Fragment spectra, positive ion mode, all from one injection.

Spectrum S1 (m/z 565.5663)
166.0959:29 185.1329:10 190.0958:13 190.8989:19 281.2925:213[C18H37N2+] 282.2786:999[C18H36NO+] 283.2780:130 284.2871:24 284.9097:11 299.3042:266[C18H39N2O+] 300.3066:75 308.1986:10 309.3254:237[C20H41N2+] 310.3098:985[C20H40NO+] 311.3121:197 312.3176:26 318.8454:13 327.3362:250[C20H43N2O+] 328.3438:48 463.2834:11 547.5483:19 565.5667:560[C36H73N2O2+ precursor]
Result: [M+H]+ of C36H72N2O2; probably N-[2-(hexadecanoylamino)ethyl]octadecanamide, CCCCCCCCCCCCCCCCCC(=O)NCCNC(=O)CCCCCCCCCCCCCCC or a near isomer. It comes off at 571 s.
Candidates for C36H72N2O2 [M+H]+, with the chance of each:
  N-[2-(hexadecanoylamino)ethyl]octadecanamide, CCCCCCCCCCCCCCCCCC(=O)NCCNC(=O)CCCCCCCCCCCCCCC: 73%
  not listed: 27%

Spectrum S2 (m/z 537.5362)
81.0666:26 171.1197:21 210.1845:23 254.2536:27 281.2937:282[C18H37N2+] 282.2776:999[C18H36NO+] 283.2819:138 283.7586:13 284.2775:43 299.3055:627[C18H39N2O+] 300.3049:62 301.3052:24 309.3279:35 310.3107:19 311.3136:18 340.1243:15 365.1861:30 441.7697:25 470.7543:19 519.5168:16 534.2919:18 537.5396:368[C34H69N2O2+ precursor]
Result: Tentatively N-[2-(hexadecanoylamino)ethyl]hexadecanamide, CCCCCCCCCCCCCCCC(=O)NCCNC(=O)CCCCCCCCCCCCCCC or a related isomer (C34H68N2O2, [M+H]+). It comes off at 443 s.
Candidates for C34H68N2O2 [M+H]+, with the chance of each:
  N-[2-(hexadecanoylamino)ethyl]hexadecanamide, CCCCCCCCCCCCCCCC(=O)NCCNC(=O)CCCCCCCCCCCCCCC: 67%
  not listed: 33%

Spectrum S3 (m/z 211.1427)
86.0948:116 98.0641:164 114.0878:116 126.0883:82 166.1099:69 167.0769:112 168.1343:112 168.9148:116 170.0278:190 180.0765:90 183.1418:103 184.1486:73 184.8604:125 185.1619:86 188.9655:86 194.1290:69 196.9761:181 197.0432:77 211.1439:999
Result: Composition C11H19N2O2+; not identified further. A better scan would help confirm this. Much of the strong signal is not assigned to this ion. It comes off at 337 s.

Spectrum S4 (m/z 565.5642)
95.0848:30 190.9010:32 217.1420:30 254.2448:52 268.2588:57 274.2671:32 281.2943:314[C18H37N2+] 282.0998:29 282.2780:999[C18H36NO+] 283.2808:143 284.2995:72 299.3004:303 300.3036:56 309.1670:36 309.3257:245[C20H41N2+] 310.3100:946[C20H40NO+] 311.3115:193 322.2283:63 327.3326:360 341.1734:31 507.2980:28 565.5662:582[C36H73N2O2+ precursor]
Result: [M+H]+ of C36H72N2O2; probably N-[2-(hexadecanoylamino)ethyl]octadecanamide, CCCCCCCCCCCCCCCCCC(=O)NCCNC(=O)CCCCCCCCCCCCCCC or a near isomer. A better scan would help confirm this. It comes off at 570 s.
Candidates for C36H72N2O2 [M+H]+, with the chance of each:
  N-[2-(hexadecanoylamino)ethyl]octadecanamide, CCCCCCCCCCCCCCCCCC(=O)NCCNC(=O)CCCCCCCCCCCCCCC: 73%
  not listed: 27%

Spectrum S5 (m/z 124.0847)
83.0581:185[C2H8N2Na+ (C2H3N lost)] 107.0586:55[C4H8N2Na+ (NH3 lost)] 124.0832:999[C4H11N3Na+ precursor]
Result: Ion C4H11N3Na+, likely [M+Na]+ of C4H11N3; structure open. A better scan would help confirm this. It comes off at 476 s.

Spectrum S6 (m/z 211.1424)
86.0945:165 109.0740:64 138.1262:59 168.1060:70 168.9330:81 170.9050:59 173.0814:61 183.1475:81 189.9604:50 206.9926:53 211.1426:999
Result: Composition C11H19N2O2+; not identified further. A better scan would help confirm this. It comes off at 338 s.

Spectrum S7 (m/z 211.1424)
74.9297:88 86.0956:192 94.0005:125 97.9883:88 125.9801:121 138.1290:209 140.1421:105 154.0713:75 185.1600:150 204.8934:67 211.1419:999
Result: Composition C11H19N2O2+; not identified further. A better scan would help confirm this. It comes off at 347 s.

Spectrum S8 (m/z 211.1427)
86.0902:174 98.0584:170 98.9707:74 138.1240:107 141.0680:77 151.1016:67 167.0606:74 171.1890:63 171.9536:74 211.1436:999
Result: Composition C11H19N2O2+; not identified further. A better scan would help confirm this. It comes off at 343 s.

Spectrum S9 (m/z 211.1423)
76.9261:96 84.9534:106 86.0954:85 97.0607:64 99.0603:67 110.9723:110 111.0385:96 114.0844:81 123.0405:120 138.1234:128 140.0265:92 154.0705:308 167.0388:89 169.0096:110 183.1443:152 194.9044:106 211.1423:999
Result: Composition C11H19N2O2+; not identified further. A better scan would help confirm this. It comes off at 332 s.

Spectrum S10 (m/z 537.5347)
156.8858:11 209.0765:10 254.2448:11 275.1345:17 281.2579:35 281.2949:243[C18H37N2+] 282.2782:999[C18H36NO+] 283.2812:224 299.3056:430[C18H39N2O+] 300.3145:88 310.3155:13 319.3020:12 325.0656:12 327.3358:10 328.3438:10 498.1232:11 519.5126:20 532.9188:10 537.5330:260[C34H69N2O2+ precursor]
Result: Tentatively N-[2-(hexadecanoylamino)ethyl]hexadecanamide, CCCCCCCCCCCCCCCC(=O)NCCNC(=O)CCCCCCCCCCCCCCC or a related isomer (C34H68N2O2, [M+H]+). Class: Fatty Acyls. It comes off at 445 s.
Candidates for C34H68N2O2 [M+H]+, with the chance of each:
  N-[2-(hexadecanoylamino)ethyl]hexadecanamide, CCCCCCCCCCCCCCCC(=O)NCCNC(=O)CCCCCCCCCCCCCCC: 67%
  not listed: 33%

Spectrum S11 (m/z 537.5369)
119.9467:12 190.9000:14 215.0234:12 216.9665:14 218.9046:10 221.9698:11 281.2335:20 281.2937:165[C18H37N2+] 282.2783:999[C18H36NO+] 283.2821:139 284.2779:12 284.8133:11 299.3025:368[C18H39N2O+] 300.3063:65 301.3026:13 429.6741:12 476.0585:12 481.3515:14 494.2038:12 497.3742:16 519.5172:14 537.5320:143[C34H69N2O2+ precursor]
Result: Tentatively N-[2-(hexadecanoylamino)ethyl]hexadecanamide, CCCCCCCCCCCCCCCC(=O)NCCNC(=O)CCCCCCCCCCCCCCC or a related isomer (C34H68N2O2, [M+H]+). Class: Fatty Acyls. It comes off at 444 s.
Candidates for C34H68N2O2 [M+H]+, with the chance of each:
  N-[2-(hexadecanoylamino)ethyl]hexadecanamide, CCCCCCCCCCCCCCCC(=O)NCCNC(=O)CCCCCCCCCCCCCCC: 67%
  not listed: 33%

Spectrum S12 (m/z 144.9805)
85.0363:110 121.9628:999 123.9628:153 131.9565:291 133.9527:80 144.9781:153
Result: Ion formula probably C2H7ClO3P+. A better scan would help confirm this. Much of the strong signal is not assigned to this ion. It comes off at 580 s.

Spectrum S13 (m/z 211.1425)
81.0686:92[C6H9+] 86.0972:364[C5H12N+] 149.1034:106 153.0820:147 168.1448:147 193.1342:115[C11H17N2O+ (H2O lost)] 194.9017:124 211.1440:999[C11H19N2O2+ precursor]
Result: Composition C11H19N2O2+; not identified further. A better scan would help confirm this. It comes off at 328 s.
Candidates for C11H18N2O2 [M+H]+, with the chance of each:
  CCCCC1NC(=O)C2CCCN2C1=O: 9%
  Cyclo(proline-leucine), CC(C)CC1NC(=O)C2CCCN2C1=O: 8%
  not listed: 83%

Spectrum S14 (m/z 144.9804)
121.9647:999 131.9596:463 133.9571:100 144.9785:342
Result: Ion formula probably C2H7ClO3P+. A better scan would help confirm this. Much of the strong signal is not assigned to this ion. It comes off at 579 s.

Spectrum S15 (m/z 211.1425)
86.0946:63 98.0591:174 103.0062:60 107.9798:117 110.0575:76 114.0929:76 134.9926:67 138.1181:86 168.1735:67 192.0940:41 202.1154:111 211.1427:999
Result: Composition C11H19N2O2+; not identified further. A better scan would help confirm this. It comes off at 349 s.

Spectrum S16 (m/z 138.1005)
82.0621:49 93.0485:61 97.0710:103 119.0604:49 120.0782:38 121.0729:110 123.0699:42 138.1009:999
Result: Ion formula probably C5H13N3Na+. It comes off at 599 s.

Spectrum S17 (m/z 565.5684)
166.1375:58 190.9024:77 195.1124:47 197.1288:53 207.1260:61 211.1419:72 218.1042:54 233.1120:49 238.1583:57 281.2975:232 282.2757:999 283.2801:265 299.3036:412[C18H39N2O+] 300.2989:47 305.1506:47 309.3271:203[C20H41N2+] 310.3098:983[C20H40NO+] 311.3109:347 327.3342:349[C20H43N2O+] 328.3393:94 547.5499:53 565.5657:536[C36H73N2O2+ precursor]
Result: Composition C36H73N2O2+; not identified further. It comes off at 569 s.

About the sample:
Species named by the depositors: Homo sapiens
Instrument: maXis
Study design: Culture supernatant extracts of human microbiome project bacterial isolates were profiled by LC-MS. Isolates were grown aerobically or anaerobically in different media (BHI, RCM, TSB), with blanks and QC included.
Medium: brain heart infusion broth
Material: culture supernatant
Setting: anaerobic
Strain: Bacteroides sp. 4 1 36
Method: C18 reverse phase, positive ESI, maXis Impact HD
Extract: SPE, 100% methanol elution
Study: HMP cultures full set
Keywords: bacteria, cultures, gut
